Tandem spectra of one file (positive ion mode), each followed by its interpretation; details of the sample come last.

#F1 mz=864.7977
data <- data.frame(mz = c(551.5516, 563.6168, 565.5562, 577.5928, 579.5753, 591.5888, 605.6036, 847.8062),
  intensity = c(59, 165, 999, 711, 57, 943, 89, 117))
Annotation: Ion formula probably C54H106NO6+. Elutes at 1695 s.
Peaks: 565.5562 C37H73O3+; 577.5928 C39H77O2+

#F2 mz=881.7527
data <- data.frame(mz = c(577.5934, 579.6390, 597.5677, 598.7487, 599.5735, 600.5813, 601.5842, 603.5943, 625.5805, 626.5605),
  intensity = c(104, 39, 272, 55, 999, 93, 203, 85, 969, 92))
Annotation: The ion is C55H102NaO6+. A better scan would help confirm this. Elutes at 1696 s.

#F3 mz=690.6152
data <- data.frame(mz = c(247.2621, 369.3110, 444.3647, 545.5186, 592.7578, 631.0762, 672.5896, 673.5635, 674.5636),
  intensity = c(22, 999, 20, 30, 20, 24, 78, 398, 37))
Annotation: Ion formula probably C47H80NO2+. A better scan would help confirm this. Some main peaks are unassigned, so the spectrum may be mixed. Elutes at 1696 s.

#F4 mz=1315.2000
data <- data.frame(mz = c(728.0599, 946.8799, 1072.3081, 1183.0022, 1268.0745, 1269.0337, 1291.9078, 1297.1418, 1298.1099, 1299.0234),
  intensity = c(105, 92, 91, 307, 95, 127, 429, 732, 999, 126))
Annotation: The ion is C90H156NO4+. This ion alone may not settle the call. Some main peaks are unassigned, so the spectrum may be mixed. Elutes at 1704 s.

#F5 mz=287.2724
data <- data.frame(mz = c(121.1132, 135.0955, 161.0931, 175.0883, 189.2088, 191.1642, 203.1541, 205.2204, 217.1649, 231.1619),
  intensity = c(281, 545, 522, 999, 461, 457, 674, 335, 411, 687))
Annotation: The ion is C21H35+. A better scan would help confirm this. Some main peaks are unassigned, so the spectrum may be mixed. Elutes at 1704 s.

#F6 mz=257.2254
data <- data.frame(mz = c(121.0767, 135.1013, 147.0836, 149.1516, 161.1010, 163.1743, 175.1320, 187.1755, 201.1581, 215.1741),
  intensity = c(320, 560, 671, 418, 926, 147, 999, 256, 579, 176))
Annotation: The ion is C19H29+. A better scan would help confirm this. Some main peaks are unassigned, so the spectrum may be mixed. Elutes at 1704 s.

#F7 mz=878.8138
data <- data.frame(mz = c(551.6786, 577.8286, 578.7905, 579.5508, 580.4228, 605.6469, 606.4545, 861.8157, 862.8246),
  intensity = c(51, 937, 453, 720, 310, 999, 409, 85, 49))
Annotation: Ion formula probably C55H108NO6+. Elutes at 1708 s.

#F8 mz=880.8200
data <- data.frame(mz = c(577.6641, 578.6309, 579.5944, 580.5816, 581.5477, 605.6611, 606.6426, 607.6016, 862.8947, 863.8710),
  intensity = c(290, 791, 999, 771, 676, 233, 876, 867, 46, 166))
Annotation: Ion formula probably C55H108NO6+. What was isolated is the M+2 isotope of that ion. Confidence 0.55. Elutes at 1710 s.

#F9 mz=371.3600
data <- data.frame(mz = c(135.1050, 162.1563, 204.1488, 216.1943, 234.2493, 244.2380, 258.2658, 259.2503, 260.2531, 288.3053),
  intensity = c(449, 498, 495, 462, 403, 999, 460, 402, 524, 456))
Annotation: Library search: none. No formula scored well. Elutes at 1711 s.

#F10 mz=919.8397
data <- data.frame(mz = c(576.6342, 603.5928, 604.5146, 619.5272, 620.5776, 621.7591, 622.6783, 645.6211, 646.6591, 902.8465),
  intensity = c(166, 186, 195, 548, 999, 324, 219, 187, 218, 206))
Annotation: Ion formula probably C57H111N2O6+. This ion alone may not settle the call. Elutes at 1712 s.

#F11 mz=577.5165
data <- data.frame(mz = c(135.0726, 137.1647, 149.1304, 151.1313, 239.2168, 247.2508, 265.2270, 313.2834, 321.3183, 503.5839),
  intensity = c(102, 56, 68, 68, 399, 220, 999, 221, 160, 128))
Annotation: The ion is C37H69O4+. A better scan would help confirm this. Elutes at 1712 s.

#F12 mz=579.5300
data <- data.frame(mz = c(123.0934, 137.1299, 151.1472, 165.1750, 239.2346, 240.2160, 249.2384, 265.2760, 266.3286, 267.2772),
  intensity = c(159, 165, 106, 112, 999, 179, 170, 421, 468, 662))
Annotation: The ion is C37H71O4+. A better scan would help confirm this. Elutes at 1712 s.

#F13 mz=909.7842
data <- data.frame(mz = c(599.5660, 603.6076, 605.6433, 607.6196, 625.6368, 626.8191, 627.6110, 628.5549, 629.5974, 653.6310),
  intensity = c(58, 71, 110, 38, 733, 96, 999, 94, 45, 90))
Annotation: The ion is C57H106NaO6+. A better scan would help confirm this. Elutes at 1713 s.

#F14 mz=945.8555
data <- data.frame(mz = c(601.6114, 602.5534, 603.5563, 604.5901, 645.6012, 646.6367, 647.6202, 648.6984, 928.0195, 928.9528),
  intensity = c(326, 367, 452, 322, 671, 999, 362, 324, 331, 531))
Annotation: Ion formula probably C59H113N2O6+. This ion alone may not settle the call. Confidence 0.83. Elutes at 1714 s.
Peaks: 603.5563 C36H75O6+; 645.6012 C39H81O6+; 648.6984 C44H90NO+

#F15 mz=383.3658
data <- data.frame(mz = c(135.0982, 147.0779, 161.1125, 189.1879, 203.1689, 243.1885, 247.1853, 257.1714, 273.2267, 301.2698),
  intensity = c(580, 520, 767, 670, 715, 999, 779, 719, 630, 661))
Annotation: The ion is C28H47+. A better scan would help confirm this. Some main peaks are unassigned, so the spectrum may be mixed. Elutes at 1719 s.

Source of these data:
Instrument: LTQ Velos ETD
Run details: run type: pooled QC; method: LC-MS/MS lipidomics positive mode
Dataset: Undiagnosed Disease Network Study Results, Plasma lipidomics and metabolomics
